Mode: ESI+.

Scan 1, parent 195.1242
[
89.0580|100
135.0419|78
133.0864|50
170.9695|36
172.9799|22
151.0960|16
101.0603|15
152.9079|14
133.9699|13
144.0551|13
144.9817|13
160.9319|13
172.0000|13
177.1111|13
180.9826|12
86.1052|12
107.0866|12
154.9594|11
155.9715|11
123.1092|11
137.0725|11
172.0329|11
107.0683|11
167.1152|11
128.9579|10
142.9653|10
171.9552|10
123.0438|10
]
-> By mass alone: 133.0864 C6H13O3+. RT 108 s.

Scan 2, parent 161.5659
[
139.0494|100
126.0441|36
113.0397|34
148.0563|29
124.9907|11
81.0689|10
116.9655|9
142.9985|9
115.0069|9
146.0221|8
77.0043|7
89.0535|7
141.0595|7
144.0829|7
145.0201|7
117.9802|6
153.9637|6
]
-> Unknown. RT 138 s.

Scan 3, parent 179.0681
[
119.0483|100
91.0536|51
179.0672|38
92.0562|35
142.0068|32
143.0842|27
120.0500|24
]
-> Best ion formula, uncertain: C8H12NaO3+. A better scan would help confirm this. (p = 0.83). RT 115 s.
Peak formulas, by exact mass: 179.0672: precursor; 119.0483: C8H7O+ (H5NaO2 lost); 91.0536: C7H7+ (CH5NaO3 lost)
Candidates for C8H12O3 [M+Na]+, with the chance of each: (4-oxocyclohexyl) acetate, CC(=O)OC1CCC(=O)CC1 0.13; none of these 0.87

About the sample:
Organism: Homo sapiens
Instrument: maXis impact HD
Study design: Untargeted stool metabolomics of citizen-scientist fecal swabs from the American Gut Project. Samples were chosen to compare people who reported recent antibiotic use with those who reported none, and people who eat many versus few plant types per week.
Extract: 90% ethanol-water
Method: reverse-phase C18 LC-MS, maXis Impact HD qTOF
Material: stool (fecal swab)
Study: American Gut Phase 1 - Metabolomics
Keywords: human, stool, fecal, metabolome
